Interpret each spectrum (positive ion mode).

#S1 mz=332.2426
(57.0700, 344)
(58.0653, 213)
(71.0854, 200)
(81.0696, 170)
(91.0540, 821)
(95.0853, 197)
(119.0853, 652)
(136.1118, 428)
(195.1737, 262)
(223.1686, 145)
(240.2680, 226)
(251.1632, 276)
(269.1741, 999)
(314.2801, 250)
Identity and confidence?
Composition C17H34NO5+; not identified further. A better scan would help confirm this. Confidence 0.97. Retention 10.6 min.
Fragment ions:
269.1741 C15H25O4+ loss of C2H9NO
251.1632 C15H23O3+ loss of C2H11NO2
223.1686 C14H23O2+
195.1737 C13H23O+
119.0853 C9H11+
95.0853 C7H11+
91.0540 C7H7+
81.0696 C6H9+
71.0854 C5H11+
57.0700 C4H9+

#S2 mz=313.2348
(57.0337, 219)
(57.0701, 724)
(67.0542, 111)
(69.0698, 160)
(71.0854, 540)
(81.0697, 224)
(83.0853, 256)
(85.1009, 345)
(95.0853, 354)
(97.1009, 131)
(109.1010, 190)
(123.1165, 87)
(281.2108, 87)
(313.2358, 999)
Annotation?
[M+Na]+ of C16H34O4; a weak lead is 2-[2-(2-decoxyethoxy)ethoxy]ethanol, CCCCCCCCCCOCCOCCOCCO or something close to it. Class: Organooxygen compounds. This ion alone may not settle the call. Confidence 0.64. Retention 10.6 min.
Fragment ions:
313.2358 C16H34NaO4+ precursor
123.1165 C9H15+
109.1010 C8H13+
97.1009 C7H13+
95.0853 C7H11+
85.1009 C6H13+
83.0853 C6H11+
81.0697 C6H9+
71.0854 C5H11+
69.0698 C5H9+
67.0542 C5H7+
57.0701 C4H9+
57.0337 C3H5O+

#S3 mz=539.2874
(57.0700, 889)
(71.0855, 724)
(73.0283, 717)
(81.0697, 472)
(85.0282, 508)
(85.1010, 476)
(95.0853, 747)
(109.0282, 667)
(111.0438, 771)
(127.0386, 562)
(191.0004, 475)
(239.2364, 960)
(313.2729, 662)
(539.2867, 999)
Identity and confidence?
Tentative composition C25H47O10S+. This ion alone may not settle the call. Confidence 0.78. Retention 10.7 min.
Fragment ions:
539.2867 C25H47O10S+ precursor
313.2729 C19H37O3+
239.2364 C16H31O+
191.0004 C6H7O5S+
127.0386 C6H7O3+
111.0438 C6H7O2+
109.0282 C6H5O2+
95.0853 C7H11+
85.1010 C6H13+
85.0282 C4H5O2+
81.0697 C6H9+
73.0283 C3H5O2+
71.0855 C5H11+
57.0700 C4H9+

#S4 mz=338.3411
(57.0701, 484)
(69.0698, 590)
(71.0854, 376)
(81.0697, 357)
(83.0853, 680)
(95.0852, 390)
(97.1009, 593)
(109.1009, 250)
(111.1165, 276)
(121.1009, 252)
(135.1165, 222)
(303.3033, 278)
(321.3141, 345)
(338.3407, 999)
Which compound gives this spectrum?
C22H44NO+; most likely C22H43NO as [M+H]+. No structure assigned. Class: Fatty Acyls. Confidence 0.95. Retention 10.7 min.
Fragment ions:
338.3407 C22H44NO+ precursor
321.3141 C22H41O+ loss of NH3
303.3033 C22H39+ loss of H2O + NH3
135.1165 C10H15+
121.1009 C9H13+
111.1165 C8H15+
109.1009 C8H13+
97.1009 C7H13+
95.0852 C7H11+
83.0853 C6H11+
81.0697 C6H9+
71.0854 C5H11+
69.0698 C5H9+
57.0701 C4H9+

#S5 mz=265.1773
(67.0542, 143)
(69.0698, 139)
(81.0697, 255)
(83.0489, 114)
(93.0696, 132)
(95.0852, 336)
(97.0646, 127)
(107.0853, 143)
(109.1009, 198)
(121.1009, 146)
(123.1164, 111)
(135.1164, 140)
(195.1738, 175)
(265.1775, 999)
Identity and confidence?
Low-mass fragments fit 123.1164 C9H15+, 109.1009 C8H13+, 97.0646 C6H9O+, 95.0852 C7H11+, 83.0489 C5H7O+, 81.0697 C6H9+, 69.0698 C5H9+, 67.0542 C5H7+. Candidate ion formulas, none certain: C14H26NaO3+ (score 0.13, explains 100%). Retention 10.7 min.

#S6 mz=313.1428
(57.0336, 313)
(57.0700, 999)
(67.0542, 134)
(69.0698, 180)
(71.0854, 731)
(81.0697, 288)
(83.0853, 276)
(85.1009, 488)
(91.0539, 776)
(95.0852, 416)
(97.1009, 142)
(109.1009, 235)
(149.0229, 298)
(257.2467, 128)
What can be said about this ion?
C19H21O4+; most likely C19H20O4 as [M+H]+. No structure assigned. Confidence 0.74. Retention 10.8 min.
Fragment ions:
149.0229 C8H5O3+
109.1009 C8H13+
97.1009 C7H13+
95.0852 C7H11+
91.0539 C7H7+
85.1009 C6H13+
83.0853 C6H11+
81.0697 C6H9+
71.0854 C5H11+
69.0698 C5H9+
67.0542 C5H7+
57.0700 C4H9+
57.0336 C3H5O+

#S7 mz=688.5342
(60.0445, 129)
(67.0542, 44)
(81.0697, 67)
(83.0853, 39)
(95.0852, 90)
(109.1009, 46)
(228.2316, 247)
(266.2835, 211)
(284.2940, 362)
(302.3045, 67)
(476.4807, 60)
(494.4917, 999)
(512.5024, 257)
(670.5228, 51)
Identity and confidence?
Likely alpha-glucuronyl ceramide, CCCCCCCCCCCCCCCC(O)C(COC1OC(C(=O)O)C(O)C(O)C1O)NC(=O)CCCCCCCCCCCCC or a close isomer (C38H73NO9, [M+H]+). Class: Sphingolipids. Confidence 0.75. Retention 10.8 min.
Fragment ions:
670.5228 C38H72NO8+ loss of H2O
512.5024 C32H66NO3+
494.4917 C32H64NO2+
476.4807 C32H62NO+
302.3045 C18H40NO2+
284.2940 C18H38NO+
266.2835 C18H36N+
228.2316 C14H30NO+
109.1009 C8H13+
95.0852 C7H11+
81.0697 C6H9+
67.0542 C5H7+
60.0445 C2H6NO+
Chance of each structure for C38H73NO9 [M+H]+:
alpha-glucuronyl ceramide, CCCCCCCCCCCCCCCC(O)C(COC1OC(C(=O)O)C(O)C(O)C1O)NC(=O)CCCCCCCCCCCCC: 75%
none of these: 25%

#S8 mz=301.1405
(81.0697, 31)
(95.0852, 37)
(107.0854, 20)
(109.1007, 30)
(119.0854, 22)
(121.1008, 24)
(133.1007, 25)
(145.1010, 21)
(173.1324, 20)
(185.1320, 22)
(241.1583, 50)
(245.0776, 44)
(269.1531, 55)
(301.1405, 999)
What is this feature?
C16H22NaO4+; most likely C16H22O4 as [M+Na]+. No structure assigned. Confidence 0.92. Retention 10.9 min.
Fragment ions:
301.1405 C16H22NaO4+ precursor
245.0776 C12H14NaO4+ loss of C4H8
185.1320 C14H17+
173.1324 C13H17+
145.1010 C11H13+
133.1007 C10H13+
121.1008 C9H13+
119.0854 C9H11+
109.1007 C8H13+
107.0854 C8H11+
95.0852 C7H11+
81.0697 C6H9+

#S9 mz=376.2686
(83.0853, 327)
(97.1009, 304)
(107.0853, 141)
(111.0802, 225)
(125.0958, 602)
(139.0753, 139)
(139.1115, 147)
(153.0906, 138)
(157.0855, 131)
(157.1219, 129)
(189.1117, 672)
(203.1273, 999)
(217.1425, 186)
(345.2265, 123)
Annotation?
C19H38NO6+; most likely C19H34O6 as [M+NH4]+. No structure assigned. Confidence 0.88. Retention 10.9 min.
Fragment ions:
345.2265 C18H33O6+ loss of CH5N
217.1425 C11H21O4+
203.1273 C10H19O4+
189.1117 C9H17O4+
157.1219 C9H17O2+
157.0855 C8H13O3+
153.0906 C9H13O2+
139.1115 C9H15O+
139.0753 C8H11O2+
125.0958 C8H13O+
111.0802 C7H11O+
107.0853 C8H11+
97.1009 C7H13+
83.0853 C6H11+

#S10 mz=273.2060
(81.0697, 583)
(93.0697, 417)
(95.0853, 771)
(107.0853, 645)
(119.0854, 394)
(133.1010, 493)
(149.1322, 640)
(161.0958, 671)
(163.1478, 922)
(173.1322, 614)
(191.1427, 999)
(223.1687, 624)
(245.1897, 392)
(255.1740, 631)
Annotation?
C15H29O4+; most likely C15H28O4 as [M+H]+. No structure assigned. Confidence 0.77. Retention 11.0 min.
Fragment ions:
223.1687 C14H23O2+ loss of CH6O2
191.1427 C13H19O+ loss of C2H10O3
173.1322 C13H17+
163.1478 C12H19+
149.1322 C11H17+
133.1010 C10H13+
119.0854 C9H11+
107.0853 C8H11+
95.0853 C7H11+
93.0697 C7H9+
81.0697 C6H9+

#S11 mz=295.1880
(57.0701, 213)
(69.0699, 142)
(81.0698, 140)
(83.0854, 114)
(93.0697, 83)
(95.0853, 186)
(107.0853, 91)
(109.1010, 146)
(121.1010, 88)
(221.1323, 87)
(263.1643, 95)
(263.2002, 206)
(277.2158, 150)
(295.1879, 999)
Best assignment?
Low-mass fragments fit 109.1010 C8H13+, 95.0853 C7H11+, 93.0697 C7H9+, 83.0854 C6H11+, 81.0698 C6H9+, 69.0699 C5H9+, 57.0701 C4H9+. Retention 11.0 min.

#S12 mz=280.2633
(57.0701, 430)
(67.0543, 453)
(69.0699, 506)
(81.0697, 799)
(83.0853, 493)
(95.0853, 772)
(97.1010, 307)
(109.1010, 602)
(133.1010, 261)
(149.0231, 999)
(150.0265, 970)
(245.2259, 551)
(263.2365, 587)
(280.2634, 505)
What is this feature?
Composition C18H34NO+; not identified further. Confidence 0.97. Retention 11.0 min.
Fragment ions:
280.2634 C18H34NO+ precursor
263.2365 C18H31O+ loss of NH3
245.2259 C18H29+ loss of H2O + NH3
133.1010 C10H13+
109.1010 C8H13+
97.1010 C7H13+
95.0853 C7H11+
83.0853 C6H11+
81.0697 C6H9+
69.0699 C5H9+
67.0543 C5H7+
57.0701 C4H9+

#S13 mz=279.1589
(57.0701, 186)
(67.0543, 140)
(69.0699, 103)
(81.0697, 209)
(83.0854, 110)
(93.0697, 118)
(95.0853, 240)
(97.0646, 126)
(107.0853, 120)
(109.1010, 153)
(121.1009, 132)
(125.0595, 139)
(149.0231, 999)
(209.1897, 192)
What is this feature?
[M+H]+ of C16H22O4; a weak lead is Dibutyl phthalate, CCCCOC(=O)c1ccccc1C(=O)OCCCC or something close to it. Class: Benzene and substituted derivatives. Confidence 0.64. Retention 11.0 min.
Fragment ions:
149.0231 C8H5O3+
125.0595 C7H9O2+
121.1009 C9H13+
109.1010 C8H13+
107.0853 C8H11+
97.0646 C6H9O+
95.0853 C7H11+
93.0697 C7H9+
83.0854 C6H11+
81.0697 C6H9+
69.0699 C5H9+
67.0543 C5H7+
57.0701 C4H9+
Chance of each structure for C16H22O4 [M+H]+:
Dibutyl phthalate, CCCCOC(=O)c1ccccc1C(=O)OCCCC: 64%
Diisobutyl phthalate, CC(C)COC(=O)c1ccccc1C(=O)OCC(C)C: 6%
none of these: 30%

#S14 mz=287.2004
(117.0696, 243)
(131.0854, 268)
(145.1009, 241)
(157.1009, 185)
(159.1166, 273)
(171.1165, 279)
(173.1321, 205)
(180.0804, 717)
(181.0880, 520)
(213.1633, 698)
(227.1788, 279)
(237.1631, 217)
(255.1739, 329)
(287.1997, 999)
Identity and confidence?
Composition C19H27O2+; not identified further. Confidence 1.00. Retention 11.0 min.
Fragment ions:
287.1997 C19H27O2+ precursor
255.1739 C18H23O+ loss of CH4O
237.1631 C18H21+ loss of CH6O2
227.1788 C17H23+ loss of C2H4O2
213.1633 C16H21+ loss of C3H6O2
173.1321 C13H17+
171.1165 C13H15+
159.1166 C12H15+
157.1009 C12H13+
145.1009 C11H13+
131.0854 C10H11+
117.0696 C9H9+

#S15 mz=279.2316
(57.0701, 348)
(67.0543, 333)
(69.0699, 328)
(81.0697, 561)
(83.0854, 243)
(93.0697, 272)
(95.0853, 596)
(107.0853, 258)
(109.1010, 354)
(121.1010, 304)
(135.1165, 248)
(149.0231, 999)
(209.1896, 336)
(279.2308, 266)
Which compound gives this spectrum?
Composition C18H31O2+; not identified further. Class: Fatty Acyls. Confidence 1.00. Retention 11.0 min.
Fragment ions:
279.2308 C18H31O2+ precursor
209.1896 C14H25O+ loss of C4H6O
135.1165 C10H15+
121.1010 C9H13+
109.1010 C8H13+
107.0853 C8H11+
95.0853 C7H11+
93.0697 C7H9+
83.0854 C6H11+
81.0697 C6H9+
69.0699 C5H9+
67.0543 C5H7+
57.0701 C4H9+

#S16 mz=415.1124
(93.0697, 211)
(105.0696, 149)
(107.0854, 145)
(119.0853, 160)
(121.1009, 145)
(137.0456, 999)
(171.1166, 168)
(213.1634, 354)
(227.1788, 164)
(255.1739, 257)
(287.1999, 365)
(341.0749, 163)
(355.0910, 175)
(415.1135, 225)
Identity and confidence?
Neutral losses: C2H4O2 to 355.0910. Low-mass fragments fit 171.1166 C13H15+, 137.0456 C5H5N4O+, 121.1009 C9H13+, 119.0853 C9H11+, 107.0854 C8H11+, 105.0696 C8H9+, 93.0697 C7H9+. Retention 11.0 min.

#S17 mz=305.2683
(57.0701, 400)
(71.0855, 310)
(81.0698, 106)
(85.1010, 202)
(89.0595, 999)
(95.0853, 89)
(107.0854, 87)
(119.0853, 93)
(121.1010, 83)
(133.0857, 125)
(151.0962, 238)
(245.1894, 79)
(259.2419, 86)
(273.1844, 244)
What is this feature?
[M+H]+ of C17H36O4; a weak lead is 2-[2-(2-undecoxyethoxy)ethoxy]ethanol, CCCCCCCCCCCOCCOCCOCCO or something close to it. Class: Organooxygen compounds. Confidence 0.60. Retention 11.0 min.
Fragment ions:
151.0962 C6H15O4+
121.1010 C9H13+
119.0853 C9H11+
107.0854 C8H11+
95.0853 C7H11+
85.1010 C6H13+
81.0698 C6H9+
71.0855 C5H11+
57.0701 C4H9+
Chance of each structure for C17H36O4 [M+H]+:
2-[2-(2-undecoxyethoxy)ethoxy]ethanol, CCCCCCCCCCCOCCOCCOCCO: 60%
none of these: 40%

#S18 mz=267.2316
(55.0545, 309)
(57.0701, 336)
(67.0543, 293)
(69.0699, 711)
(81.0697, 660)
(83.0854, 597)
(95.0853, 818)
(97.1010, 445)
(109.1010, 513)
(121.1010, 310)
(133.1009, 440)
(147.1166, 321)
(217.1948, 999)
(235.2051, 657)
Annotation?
Composition C17H31O2+; not identified further. Confidence 1.00. Retention 11.1 min.
Fragment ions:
235.2051 C16H27O+ loss of CH4O
217.1948 C16H25+ loss of CH6O2
133.1009 C10H13+
121.1010 C9H13+
109.1010 C8H13+
97.1010 C7H13+
95.0853 C7H11+
83.0854 C6H11+
81.0697 C6H9+
69.0699 C5H9+
67.0543 C5H7+
57.0701 C4H9+
55.0545 C4H7+

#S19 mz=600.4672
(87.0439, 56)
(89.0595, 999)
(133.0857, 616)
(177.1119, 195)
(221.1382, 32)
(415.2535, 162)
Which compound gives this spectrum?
Likely Polidocanol, CCCCCCCCCCCCOCCOCCOCCOCCOCCOCCOCCOCCOCCO or a close isomer (C30H62O10, [M+NH4]+). Class: Organooxygen compounds. Confidence 0.86. Retention 11.1 min.
Fragment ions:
415.2535 C18H39O10+
177.1119 C8H17O4+
133.0857 C6H13O3+
89.0595 C4H9O2+
87.0439 C4H7O2+
Chance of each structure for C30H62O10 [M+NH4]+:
Polidocanol, CCCCCCCCCCCCOCCOCCOCCOCCOCCOCCOCCOCCOCCO: 86%
none of these: 14%

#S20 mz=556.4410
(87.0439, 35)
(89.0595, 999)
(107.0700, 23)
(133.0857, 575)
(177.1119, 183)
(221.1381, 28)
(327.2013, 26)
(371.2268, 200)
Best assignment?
Likely Octaethylene glycol monododecyl ether, CCCCCCCCCCCCOCCOCCOCCOCCOCCOCCOCCOCCO or a close isomer (C28H58O9, [M+NH4]+). Class: Organooxygen compounds. Confidence 0.75. Retention 11.1 min.
Fragment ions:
371.2268 C16H35O9+
177.1119 C8H17O4+
133.0857 C6H13O3+
89.0595 C4H9O2+
Chance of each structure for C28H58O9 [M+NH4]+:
Octaethylene glycol monododecyl ether, CCCCCCCCCCCCOCCOCCOCCOCCOCCOCCOCCOCCO: 75%
none of these: 25%

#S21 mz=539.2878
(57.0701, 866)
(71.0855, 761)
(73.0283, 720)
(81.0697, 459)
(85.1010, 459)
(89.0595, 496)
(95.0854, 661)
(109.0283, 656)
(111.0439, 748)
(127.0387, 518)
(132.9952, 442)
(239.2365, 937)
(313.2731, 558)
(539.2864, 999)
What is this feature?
Tentative composition C25H47O10S+. Confidence 0.51. Retention 11.1 min.
Fragment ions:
539.2864 C25H47O10S+ precursor
313.2731 C19H37O3+
239.2365 C16H31O+
132.9952 C4H5O3S+
127.0387 C6H7O3+
111.0439 C6H7O2+
109.0283 C6H5O2+
95.0854 C7H11+
89.0595 C4H9O2+
85.1010 C6H13+
81.0697 C6H9+
73.0283 C3H5O2+
71.0855 C5H11+
57.0701 C4H9+

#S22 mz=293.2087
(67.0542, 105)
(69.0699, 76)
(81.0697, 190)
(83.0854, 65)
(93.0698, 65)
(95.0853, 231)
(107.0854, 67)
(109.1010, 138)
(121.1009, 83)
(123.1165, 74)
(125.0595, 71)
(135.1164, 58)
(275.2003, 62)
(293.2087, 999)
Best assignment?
Low-mass fragments fit 123.1165 C9H15+, 109.1010 C8H13+, 95.0853 C7H11+, 93.0698 C7H9+, 83.0854 C6H11+, 81.0697 C6H9+, 69.0699 C5H9+, 67.0542 C5H7+. Candidate ion formulas, none certain: C16H30NaO3+ (score 0.12, explains 95%). Retention 11.1 min.

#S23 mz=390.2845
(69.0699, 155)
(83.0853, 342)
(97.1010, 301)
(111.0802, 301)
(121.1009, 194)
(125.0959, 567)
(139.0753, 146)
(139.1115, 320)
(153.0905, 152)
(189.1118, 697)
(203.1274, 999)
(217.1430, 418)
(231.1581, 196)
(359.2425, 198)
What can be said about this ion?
C20H40NO6+; most likely C20H36O6 as [M+NH4]+. No structure assigned. Confidence 0.88. Retention 11.2 min.
Fragment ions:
359.2425 C19H35O6+ loss of CH5N
231.1581 C12H23O4+
217.1430 C11H21O4+
203.1274 C10H19O4+
189.1118 C9H17O4+
153.0905 C9H13O2+
139.1115 C9H15O+
139.0753 C8H11O2+
125.0959 C8H13O+
121.1009 C9H13+
111.0802 C7H11O+
97.1010 C7H13+
83.0853 C6H11+
69.0699 C5H9+

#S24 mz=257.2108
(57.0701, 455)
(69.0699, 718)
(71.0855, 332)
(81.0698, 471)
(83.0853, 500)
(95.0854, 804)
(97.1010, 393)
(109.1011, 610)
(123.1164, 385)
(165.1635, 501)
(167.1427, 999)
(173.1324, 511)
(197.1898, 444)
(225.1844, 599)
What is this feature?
C15H29O3+; most likely C15H28O3 as [M+H]+. No structure assigned. Confidence 0.82. Retention 11.2 min.
Fragment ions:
225.1844 C14H25O2+ loss of CH4O
197.1898 C13H25O+ loss of C2H4O2
173.1324 C13H17+ loss of C2H12O3
167.1427 C11H19O+ loss of C4H10O2
165.1635 C12H21+ loss of C3H8O3
123.1164 C9H15+
109.1011 C8H13+
97.1010 C7H13+
95.0854 C7H11+
83.0853 C6H11+
81.0698 C6H9+
71.0855 C5H11+
69.0699 C5H9+
57.0701 C4H9+

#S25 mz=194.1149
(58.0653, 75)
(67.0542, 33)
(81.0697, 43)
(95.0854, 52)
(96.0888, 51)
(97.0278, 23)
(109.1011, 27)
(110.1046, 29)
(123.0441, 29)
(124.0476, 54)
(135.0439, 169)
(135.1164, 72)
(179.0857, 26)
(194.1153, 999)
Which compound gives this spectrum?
Composition C9H17NNaO2+; not identified further. This ion alone may not settle the call. Retention 11.2 min.

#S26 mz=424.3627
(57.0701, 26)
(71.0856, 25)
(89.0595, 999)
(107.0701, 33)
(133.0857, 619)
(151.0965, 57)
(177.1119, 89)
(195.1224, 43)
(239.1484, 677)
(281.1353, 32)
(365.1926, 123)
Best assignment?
Likely Laureth-5, CCCCCCCCCCCCOCCOCCOCCOCCOCCO or a close isomer (C22H46O6, [M+NH4]+). Class: Organooxygen compounds. Confidence 0.77. Retention 11.2 min.
Fragment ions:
239.1484 C10H23O6+
195.1224 C8H19O5+
151.0965 C6H15O4+
Chance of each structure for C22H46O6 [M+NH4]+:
Laureth-5, CCCCCCCCCCCCOCCOCCOCCOCCOCCO: 49%
CCCCCCCCCCC(C)OCCOCCOCCOCCOCCO: 17%
CCCCCCCCCC(CC)OCCOCCOCCOCCOCCO: 9%
CCCCCCCC(CCCC)OCCOCCOCCOCCOCCO: 4%
none of these: 21%

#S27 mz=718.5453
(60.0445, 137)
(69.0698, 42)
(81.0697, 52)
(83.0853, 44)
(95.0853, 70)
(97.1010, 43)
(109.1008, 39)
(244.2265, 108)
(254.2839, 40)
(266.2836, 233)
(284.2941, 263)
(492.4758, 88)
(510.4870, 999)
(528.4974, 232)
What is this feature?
C39H76NO10+; most likely C39H75NO10 as [M+H]+. No structure assigned. Class: Sphingolipids. Confidence 0.93. Retention 11.3 min.
Fragment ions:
528.4974 C32H66NO4+
510.4870 C32H64NO3+
492.4758 C32H62NO2+
284.2941 C18H38NO+
266.2836 C18H36N+
254.2839 C17H36N+
244.2265 C14H30NO2+
97.1010 C7H13+
95.0853 C7H11+
83.0853 C6H11+
81.0697 C6H9+
69.0698 C5H9+
60.0445 C2H6NO+
Chance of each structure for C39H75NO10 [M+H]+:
CCCCCCCCCCCCCCCC(O)C(COC1OC(C(=O)OC)C(O)C(O)C1O)NC(=O)C(O)CCCCCCCCCCCC: 16%
none of these: 84%

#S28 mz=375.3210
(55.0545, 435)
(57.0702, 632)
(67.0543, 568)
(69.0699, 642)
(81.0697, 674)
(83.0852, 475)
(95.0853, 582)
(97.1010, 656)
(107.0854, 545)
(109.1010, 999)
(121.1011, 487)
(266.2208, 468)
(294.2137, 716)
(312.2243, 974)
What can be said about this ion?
Low-mass fragments fit 121.1011 C9H13+, 109.1010 C8H13+, 107.0854 C8H11+, 97.1010 C7H13+, 95.0853 C7H11+, 83.0852 C6H11+, 81.0697 C6H9+, 69.0699 C5H9+, 67.0543 C5H7+, 57.0702 C4H9+, 55.0545 C4H7+. Retention 11.3 min.

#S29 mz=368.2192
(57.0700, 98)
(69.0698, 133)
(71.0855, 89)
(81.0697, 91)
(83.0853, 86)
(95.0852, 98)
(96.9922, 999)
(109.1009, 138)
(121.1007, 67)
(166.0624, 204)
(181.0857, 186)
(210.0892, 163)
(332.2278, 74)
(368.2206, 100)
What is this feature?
Low-mass fragments fit 121.1007 C9H13+, 109.1009 C8H13+, 95.0852 C7H11+, 83.0853 C6H11+, 81.0697 C6H9+, 71.0855 C5H11+, 69.0698 C5H9+, 57.0700 C4H9+. Retention 11.3 min.

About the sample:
Source given for the study: environmental samples
Run details: method: laboratory 16; extract: PPL solid-phase extraction; material: algae extract 15% in marine DOM
Title: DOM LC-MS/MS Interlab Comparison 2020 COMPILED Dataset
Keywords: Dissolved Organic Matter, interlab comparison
